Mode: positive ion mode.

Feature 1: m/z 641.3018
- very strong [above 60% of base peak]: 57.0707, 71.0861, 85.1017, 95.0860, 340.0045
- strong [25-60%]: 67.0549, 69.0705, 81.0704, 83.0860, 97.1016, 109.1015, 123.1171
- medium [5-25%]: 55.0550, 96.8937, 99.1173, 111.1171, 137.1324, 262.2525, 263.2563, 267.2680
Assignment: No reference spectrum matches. No confident formula. Small ions: 137.1324 C10H17+, 123.1171 C9H15+, 111.1171 C8H15+, 109.1015 C8H13+, 99.1173 C7H15+, 97.1016 C7H13+, 95.0860 C7H11+, 85.1017 C6H13+, 83.0860 C6H11+, 81.0704 C6H9+, 71.0861 C5H11+, 69.0705 C5H9+, 67.0549 C5H7+. tR 22.4 min.

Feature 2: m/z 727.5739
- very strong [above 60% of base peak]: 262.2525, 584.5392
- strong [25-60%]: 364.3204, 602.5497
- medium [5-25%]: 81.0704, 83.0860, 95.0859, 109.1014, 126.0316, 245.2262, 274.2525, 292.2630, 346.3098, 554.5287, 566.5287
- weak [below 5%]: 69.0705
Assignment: Tentative composition C41H80N2O6P+. tR 22.5 min.

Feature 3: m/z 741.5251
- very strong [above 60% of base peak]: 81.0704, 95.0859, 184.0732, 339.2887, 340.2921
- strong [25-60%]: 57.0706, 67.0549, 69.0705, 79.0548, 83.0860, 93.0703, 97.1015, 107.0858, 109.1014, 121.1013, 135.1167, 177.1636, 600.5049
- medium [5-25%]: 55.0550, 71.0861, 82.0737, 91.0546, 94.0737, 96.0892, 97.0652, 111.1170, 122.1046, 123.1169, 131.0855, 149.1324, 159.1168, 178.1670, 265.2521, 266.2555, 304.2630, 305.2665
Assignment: Tentative composition C41H75NO8P+. The selected precursor is its M+1 isotope peak. tR 22.4 min.

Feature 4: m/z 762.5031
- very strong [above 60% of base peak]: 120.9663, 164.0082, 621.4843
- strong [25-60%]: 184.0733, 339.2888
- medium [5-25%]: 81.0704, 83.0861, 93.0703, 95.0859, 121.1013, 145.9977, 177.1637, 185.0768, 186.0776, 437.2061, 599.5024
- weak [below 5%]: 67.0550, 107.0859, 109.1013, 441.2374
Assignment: Composition C41H74NNaO8P+; not identified further. tR 22.5 min.

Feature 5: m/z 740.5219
- very strong [above 60% of base peak]: 339.2886
- strong [25-60%]: 81.0704 [C6H9+], 83.0860 [C6H11+], 93.0703 [C7H9+], 95.0859 [C7H11+], 107.0858 [C8H11+], 109.1014 [C8H13+], 121.1013 [C9H13+], 184.0732 [C5H15NO4P+], 599.5022
- medium [5-25%]: 55.0550 [C4H7+], 57.0706 [C4H9+], 67.0548 [C5H7+], 69.0705 [C5H9+], 71.0861 [C5H11+], 79.0547 [C6H7+], 85.1016 [C6H13+], 91.0546 [C7H7+], 97.0652 [C6H9O+], 97.1015 [C7H13+], 105.0702 [C8H9+], 111.1171 [C8H15+], 119.0857 [C9H11+], 123.1169 [C9H15+], 131.0855 [C10H11+], 135.1167 [C10H15+], 145.1010 [C11H13+], 149.1324 [C11H17+], 159.1166 [C12H15+], 163.1479 [C12H19+], 177.1636 [C13H21+], 243.2104, 247.2417, 265.2521, 304.2629, 393.2992
Assignment: Tentative composition C41H75NO8P+. tR 22.4 min.

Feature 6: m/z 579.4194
- very strong [above 60% of base peak]: 81.0704 [C6H9+]
- strong [25-60%]: 95.0859 [C7H11+], 187.0752 [C12H11O2+], 225.0907 [C15H13O2+]
- medium [5-25%]: 67.0549 [C5H7+], 69.0706 [C5H9+], 79.0548 [C6H7+], 93.0703 [C7H9+], 107.0858 [C8H11+], 109.1014 [C8H13+], 119.0856 [C9H11+], 121.1013 [C9H13+], 123.1169 [C9H15+], 133.1012 [C10H13+], 135.1168 [C10H15+], 137.1324 [C10H17+], 147.1167 [C11H15+], 149.1325 [C11H17+], 161.1324 [C12H17+], 183.0803 [C13H11O+], 227.1064 [C15H15O2+], 239.1064 [C16H15O2+], 251.1063, 265.1220, 579.4184 [C41H55O2+ (precursor)]
- weak [below 5%]: 83.0860 [C6H11+], 163.1480 [C12H19+], 175.1481 [C13H19+], 317.1893
Assignment: Tentative composition C41H55O2+. tR 22.5 min.

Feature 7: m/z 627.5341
- very strong [above 60% of base peak]: 69.0705 [C5H9+], 81.0704 [C6H9+], 83.0861 [C6H11+], 93.0703 [C7H9+], 95.0860 [C7H11+]
- strong [25-60%]: 57.0706 [C4H9+], 67.0549 [C5H7+], 79.0548 [C6H7+], 97.1016 [C7H13+], 107.0859 [C8H11+], 109.1015 [C8H13+], 121.1014 [C9H13+], 135.1168 [C10H15+], 367.3202
- medium [5-25%]: 55.0550 [C4H7+], 71.0861 [C5H11+], 85.1017 [C6H13+], 91.0547 [C7H7+], 97.0652 [C6H9O+], 105.0702 [C8H9+], 111.1171 [C8H15+], 113.0964 [C7H13O+], 119.0858 [C9H11+], 123.0805 [C8H11O+], 123.1170 [C9H15+], 131.0855 [C10H11+], 133.1012 [C10H13+], 137.1325 [C10H17+], 145.1010 [C11H13+], 149.1324 [C11H17+], 159.1168 [C12H15+], 163.1480 [C12H19+], 173.1323 [C13H17+], 177.1637 [C13H21+], 243.2106 [C18H27+], 293.2834
Assignment: Likely formula C41H72O5 ([M+H-H2O]+, ion C41H71O4+). Class: Glycerolipids. tR 22.4 min.

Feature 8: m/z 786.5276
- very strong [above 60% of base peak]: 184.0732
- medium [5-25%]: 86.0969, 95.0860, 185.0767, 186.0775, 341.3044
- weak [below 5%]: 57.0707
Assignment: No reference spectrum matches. No confident formula. Small ions: 95.0860 C7H11+, 86.0969 C5H12N+. tR 22.6 min.

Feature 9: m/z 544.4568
- very strong [above 60% of base peak]: 155.1429 [C10H19O+], 355.2837
- strong [25-60%]: 57.0707 [C4H9+], 71.0862 [C5H11+], 127.1118 [C8H15O+], 262.2526, 383.3150
- medium [5-25%]: 67.0549 [C5H7+], 81.0704 [C6H9+], 85.1017 [C6H13+], 95.0859 [C7H11+], 109.1014 [C8H13+], 137.1324 [C10H17+], 280.2632
- weak [below 5%]: 250.2528 [C17H32N+]
Assignment: Composition C31H62NO6+; not identified further. Class: Glycerolipids. tR 22.5 min.

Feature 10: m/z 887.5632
- very strong [above 60% of base peak]: 367.3201
- strong [25-60%]: 67.0548 [C5H7+], 69.0705 [C5H9+], 81.0704 [C6H9+], 83.0860 [C6H11+], 93.0703 [C7H9+], 95.0859 [C7H11+], 97.1015 [C7H13+], 107.0858 [C8H11+], 109.1015 [C8H13+], 121.1013 [C9H13+], 135.1167 [C10H15+], 627.5334
- medium [5-25%]: 71.0861 [C5H11+], 79.0547 [C6H7+], 85.1016 [C6H13+], 91.0546 [C7H7+], 97.0652 [C6H9O+], 105.0702 [C8H9+], 111.1171 [C8H15+], 113.0963 [C7H13O+], 119.0856 [C9H11+], 123.1170 [C9H15+], 131.0855 [C10H11+], 137.1324 [C10H17+], 145.1011 [C11H13+], 149.1324 [C11H17+], 155.0102 [C3H8O5P+], 159.1167 [C12H15+], 163.1479 [C12H19+], 173.1323 [C13H17+], 177.1636 [C13H21+], 243.2105 [C18H27+], 275.2729, 293.2833, 421.3311
Assignment: Composition C47H84O13P+; not identified further. Class: Glycerophospholipids. tR 22.5 min.

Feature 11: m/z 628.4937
- very strong [above 60% of base peak]: 67.0549 [C5H7+], 69.0705 [C5H9+], 81.0704 [C6H9+], 93.0703 [C7H9+], 95.0859 [C7H11+], 121.1012 [C9H13+]
- strong [25-60%]: 57.0706 [C4H9+], 79.0548 [C6H7+], 83.0860 [C6H11+], 97.1015 [C7H13+], 107.0858 [C8H11+], 109.1014 [C8H13+], 135.1167 [C10H15+], 177.1636 [C13H21+], 368.3233
- medium [5-25%]: 55.0550 [C4H7+], 71.0862 [C5H11+], 82.0738, 91.0546 [C7H7+], 94.0736, 96.0892, 97.0651 [C6H9O+], 105.0701 [C8H9+], 111.1170 [C8H15+], 119.0856 [C9H11+], 122.1046, 123.1169 [C9H15+], 131.0855 [C10H11+], 133.1011 [C10H13+], 145.1010 [C11H13+], 149.1324 [C11H17+], 159.1167 [C12H15+], 175.1480 [C13H19+], 243.2104, 318.3150, 367.3199
Assignment: Tentative composition C39H66NO5+. tR 22.5 min.

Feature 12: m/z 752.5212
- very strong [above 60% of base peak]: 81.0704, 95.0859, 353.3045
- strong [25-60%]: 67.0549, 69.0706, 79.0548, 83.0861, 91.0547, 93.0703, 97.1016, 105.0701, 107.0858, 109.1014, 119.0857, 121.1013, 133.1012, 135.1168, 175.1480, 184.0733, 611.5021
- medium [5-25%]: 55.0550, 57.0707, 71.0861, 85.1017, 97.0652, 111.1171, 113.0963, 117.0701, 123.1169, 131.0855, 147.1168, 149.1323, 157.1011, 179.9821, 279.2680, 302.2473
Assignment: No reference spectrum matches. No confident formula. Small ions: 147.1168 C11H15+, 135.1168 C10H15+, 133.1012 C10H13+, 131.0855 C10H11+, 123.1169 C9H15+, 121.1013 C9H13+, 119.0857 C9H11+, 117.0701 C9H9+, 113.0963 C7H13O+, 111.1171 C8H15+, 109.1014 C8H13+, 107.0858 C8H11+, 105.0701 C8H9+, 97.1016 C7H13+, 97.0652 C6H9O+, 95.0859 C7H11+, 93.0703 C7H9+, 91.0547 C7H7+, 85.1017 C6H13+, 83.0861 C6H11+, 81.0704 C6H9+, 79.0548 C6H7+, 71.0861 C5H11+, 69.0706 C5H9+. tR 22.4 min.

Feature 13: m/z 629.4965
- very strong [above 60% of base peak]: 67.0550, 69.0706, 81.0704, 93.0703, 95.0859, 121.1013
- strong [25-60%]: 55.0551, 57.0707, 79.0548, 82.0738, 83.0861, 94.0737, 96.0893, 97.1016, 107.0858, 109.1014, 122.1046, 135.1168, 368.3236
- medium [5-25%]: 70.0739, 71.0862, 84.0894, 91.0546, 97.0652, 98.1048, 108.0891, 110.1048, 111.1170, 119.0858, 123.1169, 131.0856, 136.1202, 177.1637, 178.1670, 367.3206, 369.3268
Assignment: Tentative composition C39H66NO5+. tR 22.5 min.

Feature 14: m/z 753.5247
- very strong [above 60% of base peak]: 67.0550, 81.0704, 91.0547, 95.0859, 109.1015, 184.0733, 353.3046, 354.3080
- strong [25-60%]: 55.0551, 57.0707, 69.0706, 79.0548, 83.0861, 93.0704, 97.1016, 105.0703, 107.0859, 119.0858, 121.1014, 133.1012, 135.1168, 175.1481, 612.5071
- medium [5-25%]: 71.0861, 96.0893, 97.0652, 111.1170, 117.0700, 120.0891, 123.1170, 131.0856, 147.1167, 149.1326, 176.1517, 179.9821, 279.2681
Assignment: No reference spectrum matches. No confident formula. Precursor loses C2H8NO4P to 612.5071. Small ions: 149.1326 C11H17+, 147.1167 C11H15+, 135.1168 C10H15+, 133.1012 C10H13+, 131.0856 C10H11+, 123.1170 C9H15+, 121.1014 C9H13+, 119.0858 C9H11+, 117.0700 C9H9+, 111.1170 C8H15+, 109.1015 C8H13+, 107.0859 C8H11+, 105.0703 C8H9+, 97.1016 C7H13+, 97.0652 C6H9O+, 95.0859 C7H11+, 93.0704 C7H9+, 91.0547 C7H7+, 83.0861 C6H11+, 81.0704 C6H9+, 79.0548 C6H7+, 71.0861 C5H11+, 69.0706 C5H9+. tR 22.4 min.

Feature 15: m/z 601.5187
- very strong [above 60% of base peak]: 57.0707 [C4H9+], 81.0704 [C6H9+], 93.0704 [C7H9+], 95.0860 [C7H11+]
- strong [25-60%]: 67.0549 [C5H7+], 69.0705 [C5H9+], 71.0862 [C5H11+], 79.0548 [C6H7+], 83.0861 [C6H11+], 85.1017 [C6H13+], 97.1016 [C7H13+], 107.0859 [C8H11+], 109.1015 [C8H13+], 121.1014 [C9H13+], 341.3054 [C21H41O3+]
- medium [5-25%]: 55.0550 [C4H7+], 82.0738, 84.0894, 91.0547 [C7H7+], 94.0737, 96.0893, 97.0653 [C6H9O+], 105.0704 [C8H9+], 108.0892, 111.1172 [C8H15+], 119.0858 [C9H11+], 122.1047, 123.1170 [C9H15+], 131.0856 [C10H11+], 135.1168 [C10H15+], 136.1200, 137.1322 [C10H17+], 145.1011 [C11H13+], 159.1169 [C12H15+], 177.1637 [C13H21+], 340.2924
Assignment: Likely formula C39H70O5 ([M+H-H2O]+, ion C39H69O4+). Class: Glycerolipids. tR 22.5 min.

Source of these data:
Source given for the study: Bathymodiolus antarcticus|1684310
Acquired on: Q Exactive
Preparation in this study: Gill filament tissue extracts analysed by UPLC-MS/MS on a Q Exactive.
Sample: material: gill filament
Study: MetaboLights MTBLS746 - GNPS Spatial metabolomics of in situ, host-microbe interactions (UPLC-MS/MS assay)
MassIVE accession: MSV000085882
